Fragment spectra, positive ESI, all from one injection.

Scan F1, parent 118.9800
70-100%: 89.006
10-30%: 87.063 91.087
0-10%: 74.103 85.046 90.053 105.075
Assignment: Likely inorganic or metal-containing ion. A better scan would help confirm this. RT 11.5 min.

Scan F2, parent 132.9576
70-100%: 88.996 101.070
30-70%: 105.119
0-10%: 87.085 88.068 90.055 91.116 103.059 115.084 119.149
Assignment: Likely inorganic or metal-containing ion. A better scan would help confirm this. RT 11.5 min.

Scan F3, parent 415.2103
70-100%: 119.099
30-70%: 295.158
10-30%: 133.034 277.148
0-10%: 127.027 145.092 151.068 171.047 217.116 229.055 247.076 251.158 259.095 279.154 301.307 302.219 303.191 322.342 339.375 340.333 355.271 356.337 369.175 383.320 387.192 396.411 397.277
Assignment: Tentative composition C24H31O6+. A better scan would help confirm this. Much of the strong signal is not assigned to this ion. RT 11.5 min.

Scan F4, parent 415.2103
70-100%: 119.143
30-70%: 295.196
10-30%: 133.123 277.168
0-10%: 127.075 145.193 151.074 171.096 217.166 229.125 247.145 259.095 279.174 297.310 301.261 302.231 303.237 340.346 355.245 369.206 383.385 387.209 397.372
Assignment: Tentative composition C24H31O6+. A better scan would help confirm this. Much of the strong signal is not assigned to this ion. RT 11.5 min.

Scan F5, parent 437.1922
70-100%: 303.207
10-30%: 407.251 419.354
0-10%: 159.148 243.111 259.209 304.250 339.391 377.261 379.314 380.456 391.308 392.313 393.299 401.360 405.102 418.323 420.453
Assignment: Tentative composition C24H30NaO6+. Another ion of the same compound would help confirm this. RT 11.5 min.

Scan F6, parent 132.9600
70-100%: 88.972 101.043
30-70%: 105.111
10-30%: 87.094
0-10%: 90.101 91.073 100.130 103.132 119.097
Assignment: Likely inorganic or metal-containing ion. A better scan would help confirm this. RT 11.5 min.

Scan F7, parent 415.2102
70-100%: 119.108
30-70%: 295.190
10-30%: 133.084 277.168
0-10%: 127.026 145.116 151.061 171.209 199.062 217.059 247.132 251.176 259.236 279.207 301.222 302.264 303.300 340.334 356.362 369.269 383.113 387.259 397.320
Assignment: Tentative composition C24H31O6+. A better scan would help confirm this. RT 11.5 min.
Assigned peaks: m/z 119.108 C6H15O2+ | m/z 247.132 C15H19O3+ | m/z 295.190 C17H27O4+

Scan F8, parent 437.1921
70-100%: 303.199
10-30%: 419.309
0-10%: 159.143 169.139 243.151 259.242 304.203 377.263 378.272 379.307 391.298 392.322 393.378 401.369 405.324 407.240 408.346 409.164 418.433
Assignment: Tentative composition C24H30NaO6+. Another ion of the same compound would help confirm this. Much of the strong signal is not assigned to this ion. RT 11.5 min.

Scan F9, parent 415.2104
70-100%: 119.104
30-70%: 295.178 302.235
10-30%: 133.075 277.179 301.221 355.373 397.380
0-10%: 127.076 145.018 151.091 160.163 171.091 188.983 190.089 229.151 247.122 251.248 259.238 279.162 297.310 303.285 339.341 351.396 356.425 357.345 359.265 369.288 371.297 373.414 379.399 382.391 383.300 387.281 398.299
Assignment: Tentative composition C24H31O6+. A better scan would help confirm this. Much of the strong signal is not assigned to this ion. RT 11.5 min.

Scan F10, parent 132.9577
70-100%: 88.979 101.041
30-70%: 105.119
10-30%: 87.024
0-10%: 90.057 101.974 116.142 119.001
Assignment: Likely inorganic or metal-containing ion. A better scan would help confirm this. RT 11.6 min.

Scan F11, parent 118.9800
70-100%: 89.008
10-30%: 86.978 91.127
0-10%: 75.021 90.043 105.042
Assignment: Likely inorganic or metal-containing ion. A better scan would help confirm this. RT 11.6 min.

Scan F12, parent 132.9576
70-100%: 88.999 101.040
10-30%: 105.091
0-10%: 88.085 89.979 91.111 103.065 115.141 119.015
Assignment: Likely inorganic or metal-containing ion. A better scan would help confirm this. RT 11.6 min.

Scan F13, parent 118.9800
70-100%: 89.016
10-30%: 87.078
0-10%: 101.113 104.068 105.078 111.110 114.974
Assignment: Likely inorganic or metal-containing ion. A better scan would help confirm this. RT 11.6 min.

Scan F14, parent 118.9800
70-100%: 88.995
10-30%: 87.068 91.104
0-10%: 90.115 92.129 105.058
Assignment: Likely inorganic or metal-containing ion. A better scan would help confirm this. RT 11.6 min.

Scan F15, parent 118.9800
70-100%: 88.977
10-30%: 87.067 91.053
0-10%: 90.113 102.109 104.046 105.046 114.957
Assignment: Likely inorganic or metal-containing ion. A better scan would help confirm this. RT 11.6 min.

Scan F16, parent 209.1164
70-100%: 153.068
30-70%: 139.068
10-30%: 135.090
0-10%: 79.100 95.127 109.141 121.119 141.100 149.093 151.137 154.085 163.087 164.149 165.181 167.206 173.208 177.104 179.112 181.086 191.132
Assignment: Composition C12H17O3+; not identified further. A better scan would help confirm this. Much of the strong signal is not assigned to this ion. RT 11.6 min.

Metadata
Species: Homo sapiens
Acquired on: LTQ Orbitrap Velos (Thermo Scientific)
Preparation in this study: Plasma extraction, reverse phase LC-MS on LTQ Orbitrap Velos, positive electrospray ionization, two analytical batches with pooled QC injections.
Material: maternal plasma
Project: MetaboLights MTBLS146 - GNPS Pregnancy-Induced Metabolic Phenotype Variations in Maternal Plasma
